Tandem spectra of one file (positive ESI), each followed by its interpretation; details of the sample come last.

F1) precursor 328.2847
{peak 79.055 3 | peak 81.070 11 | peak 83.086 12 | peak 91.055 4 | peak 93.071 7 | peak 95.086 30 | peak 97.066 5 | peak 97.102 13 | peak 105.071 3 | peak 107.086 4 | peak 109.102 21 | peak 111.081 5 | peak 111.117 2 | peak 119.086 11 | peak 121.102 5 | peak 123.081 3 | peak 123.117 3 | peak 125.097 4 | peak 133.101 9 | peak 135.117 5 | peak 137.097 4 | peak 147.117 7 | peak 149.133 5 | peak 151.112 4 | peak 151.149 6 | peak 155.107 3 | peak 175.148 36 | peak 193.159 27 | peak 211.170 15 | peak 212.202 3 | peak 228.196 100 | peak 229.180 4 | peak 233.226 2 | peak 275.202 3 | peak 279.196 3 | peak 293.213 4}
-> Composition C19H38NO3+; not identified further. This scan alone may not settle the call. Retention 6.0 min.
Assigned peaks: 81.070 = C6H9+ | 83.086 = C6H11+ | 93.071 = C7H9+ | 95.086 = C7H11+ | 97.066 = C6H9O+ | 97.102 = C7H13+ | 107.086 = C8H11+ | 109.102 = C8H13+ | 111.081 = C7H11O+ | 119.086 = C9H11+ | 121.102 = C9H13+ | 125.097 = C8H13O+ | 133.101 = C10H13+ | 135.117 = C10H15+ | 147.117 = C11H15+ | 149.133 = C11H17+ | 151.112 = C10H15O+ | 151.149 = C11H19+ | 175.148 = C13H19+ | 211.170 = C13H23O2+ | 228.196 = C13H26NO2+ | 229.180 = C13H25O3+ (loss of C6H13N)

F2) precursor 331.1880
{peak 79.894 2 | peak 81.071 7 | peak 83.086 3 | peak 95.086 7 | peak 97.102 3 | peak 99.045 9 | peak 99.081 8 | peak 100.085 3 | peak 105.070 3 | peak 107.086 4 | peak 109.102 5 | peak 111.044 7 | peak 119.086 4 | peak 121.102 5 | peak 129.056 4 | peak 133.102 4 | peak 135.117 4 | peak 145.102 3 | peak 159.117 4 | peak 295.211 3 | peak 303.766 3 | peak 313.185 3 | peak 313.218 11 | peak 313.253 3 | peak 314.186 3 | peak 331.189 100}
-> Best ion formula, uncertain: C18H28NaO4+. Retention 6.0 min.
Assigned peaks: 81.071 = C6H9+ | 83.086 = C6H11+ | 95.086 = C7H11+ | 97.102 = C7H13+ | 99.045 = C5H7O2+ | 99.081 = C6H11O+ | 105.070 = C8H9+ | 107.086 = C8H11+ | 109.102 = C8H13+ | 111.044 = C6H7O2+ | 119.086 = C9H11+ | 121.102 = C9H13+ | 129.056 = C6H9O3+ | 133.102 = C10H13+ | 135.117 = C10H15+ | 145.102 = C11H13+ | 159.117 = C12H15+ | 314.186 = C18H27NaO3+• | 331.189 = precursor

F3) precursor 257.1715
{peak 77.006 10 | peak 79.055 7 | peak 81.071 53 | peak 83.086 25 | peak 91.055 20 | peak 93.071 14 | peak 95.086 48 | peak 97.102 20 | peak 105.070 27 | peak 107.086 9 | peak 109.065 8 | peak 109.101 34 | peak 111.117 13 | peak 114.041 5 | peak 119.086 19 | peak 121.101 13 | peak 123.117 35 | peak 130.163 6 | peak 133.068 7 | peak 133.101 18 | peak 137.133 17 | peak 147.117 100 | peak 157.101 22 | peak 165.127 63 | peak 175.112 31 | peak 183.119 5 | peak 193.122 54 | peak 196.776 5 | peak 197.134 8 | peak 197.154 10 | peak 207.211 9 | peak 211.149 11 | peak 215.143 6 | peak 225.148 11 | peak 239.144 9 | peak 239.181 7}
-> Formula: undetermined. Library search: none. Retention 6.0 min.

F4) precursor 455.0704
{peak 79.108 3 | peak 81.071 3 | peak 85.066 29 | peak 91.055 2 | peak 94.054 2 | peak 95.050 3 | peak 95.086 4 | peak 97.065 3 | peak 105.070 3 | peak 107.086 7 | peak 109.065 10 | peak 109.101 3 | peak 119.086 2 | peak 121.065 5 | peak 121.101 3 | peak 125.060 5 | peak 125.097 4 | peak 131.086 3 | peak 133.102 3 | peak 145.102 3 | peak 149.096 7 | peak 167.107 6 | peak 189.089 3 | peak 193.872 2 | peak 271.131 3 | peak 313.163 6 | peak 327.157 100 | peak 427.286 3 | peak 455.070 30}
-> Low-mass fragments fit 109.065 C7H9O+, 107.086 C8H11+, 85.066 C5H9O+. Formula: undetermined. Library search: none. Retention 6.1 min.

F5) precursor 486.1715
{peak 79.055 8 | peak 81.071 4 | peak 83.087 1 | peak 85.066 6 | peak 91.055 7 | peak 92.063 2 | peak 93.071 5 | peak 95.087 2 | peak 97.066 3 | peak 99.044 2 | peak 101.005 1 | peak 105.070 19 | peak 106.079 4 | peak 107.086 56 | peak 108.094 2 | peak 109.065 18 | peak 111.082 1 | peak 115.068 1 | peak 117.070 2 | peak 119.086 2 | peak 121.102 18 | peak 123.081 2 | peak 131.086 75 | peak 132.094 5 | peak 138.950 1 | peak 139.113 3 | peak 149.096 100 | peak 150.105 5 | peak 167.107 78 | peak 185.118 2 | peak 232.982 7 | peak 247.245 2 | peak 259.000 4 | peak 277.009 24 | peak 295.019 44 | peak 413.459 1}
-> Low-mass fragments fit 131.086 C10H11+, 121.102 C9H13+, 109.065 C7H9O+, 107.086 C8H11+, 105.070 C8H9+, 91.055 C7H7+, 85.066 C5H9O+, 79.055 C6H7+. Tentative formulas, best first: C20H28N3O11+ 0.16. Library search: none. Retention 6.1 min.

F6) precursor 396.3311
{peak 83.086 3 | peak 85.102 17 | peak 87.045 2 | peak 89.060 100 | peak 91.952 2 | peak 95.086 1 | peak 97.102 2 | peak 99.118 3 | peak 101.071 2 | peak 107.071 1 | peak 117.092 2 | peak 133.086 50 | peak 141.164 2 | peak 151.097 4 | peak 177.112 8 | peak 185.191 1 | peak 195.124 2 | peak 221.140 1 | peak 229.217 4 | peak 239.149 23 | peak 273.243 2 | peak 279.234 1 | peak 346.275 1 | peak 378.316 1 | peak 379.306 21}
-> [M+NH4]+ of C20H42O6; a weak lead is 2-[2-[2-[2-(2-decoxyethoxy)ethoxy]ethoxy]ethoxy]ethanol, CCCCCCCCCCOCCOCCOCCOCCOCCO or something close to it. Retention 6.1 min.
Chance of each structure for C20H42O6 [M+NH4]+: 0.56 2-[2-[2-[2-(2-decoxyethoxy)ethoxy]ethoxy]ethoxy]ethanol, CCCCCCCCCCOCCOCCOCCOCCOCCO | 0.06 CCCCC(C)CCCCOCCOCCOCCOCCOCCO | 0.04 CCCCCC(CCC)COCCOCCOCCOCCOCCO | 0.34 something else
Assigned peaks: 85.102 = C6H13+ | 89.060 = C4H9O2+ | 133.086 = C6H13O3+ | 151.097 = C6H15O4+ | 177.112 = C8H17O4+ | 239.149 = C10H23O6+ | 379.306 = C20H43O6+ (loss of NH3)

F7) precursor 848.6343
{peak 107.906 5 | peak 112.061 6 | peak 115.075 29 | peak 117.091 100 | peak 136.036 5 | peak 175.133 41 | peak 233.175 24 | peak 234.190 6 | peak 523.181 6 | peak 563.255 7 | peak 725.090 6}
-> Tentatively CC(O)COC(C)COC(C)COC(C)COC(C)COC(C)COC(C)COC(C)COC(C)COC(C)COC(C)COC(C)COC(C)COC(C)CO (C42H86O15, [M+NH4]+). Retention 6.1 min.
Chance of each structure for C42H86O15 [M+NH4]+: 0.59 CC(O)COC(C)COC(C)COC(C)COC(C)COC(C)COC(C)COC(C)COC(C)COC(C)COC(C)COC(C)COC(C)COC(C)CO | 0.41 something else
Assigned peaks: 115.075 = C6H11O2+ | 117.091 = C6H13O2+ | 175.133 = C9H19O3+ | 233.175 = C12H25O4+

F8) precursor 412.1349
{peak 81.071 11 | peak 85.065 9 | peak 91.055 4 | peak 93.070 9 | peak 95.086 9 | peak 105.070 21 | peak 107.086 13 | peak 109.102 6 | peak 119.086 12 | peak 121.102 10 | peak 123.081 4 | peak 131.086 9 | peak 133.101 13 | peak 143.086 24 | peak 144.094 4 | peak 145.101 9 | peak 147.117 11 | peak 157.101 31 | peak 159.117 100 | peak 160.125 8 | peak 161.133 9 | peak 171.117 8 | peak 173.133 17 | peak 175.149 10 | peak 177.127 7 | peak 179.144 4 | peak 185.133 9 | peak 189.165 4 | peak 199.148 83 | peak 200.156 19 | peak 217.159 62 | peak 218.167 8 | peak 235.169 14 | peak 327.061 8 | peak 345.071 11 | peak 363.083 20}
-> Tentative formulas, best first: C17H22N3O9+ 0.75. The first would be C17H21N3O9 as [M+H]+. If C17H22N3O9+: fragment formulas: 363.083 C16H15N2O8+, 218.167 C13H20N3+, 217.159 C15H21O+, 199.148 C15H19+, 185.133 C14H17+, 177.127 C12H17O+, 175.149 C13H19+, 173.133 C13H17+, 171.117 C13H15+, 161.133 C12H17+, 159.117 C12H15+, 157.101 C12H13+, 147.117 C11H15+, 145.101 C11H13+, 143.086 C11H11+, 133.101 C10H13+, 131.086 C10H11+, 121.102 C9H13+, 119.086 C9H11+, 109.102 C8H13+, 107.086 C8H11+, 105.070 C8H9+, 95.086 C7H11+, 93.070 C7H9+, 91.055 C7H7+, 85.065 C5H9O+, 81.071 C6H9+. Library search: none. Retention 6.2 min.

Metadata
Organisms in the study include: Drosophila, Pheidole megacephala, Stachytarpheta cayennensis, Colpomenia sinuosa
Mass spectrometer: Q Exactive
Preparation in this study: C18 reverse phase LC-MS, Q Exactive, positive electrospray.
Latitude and longitude as deposited: 21.64 N, 158.07 W
Material: seawater dissolved organic matter
Extract: methanol (100%)
Method: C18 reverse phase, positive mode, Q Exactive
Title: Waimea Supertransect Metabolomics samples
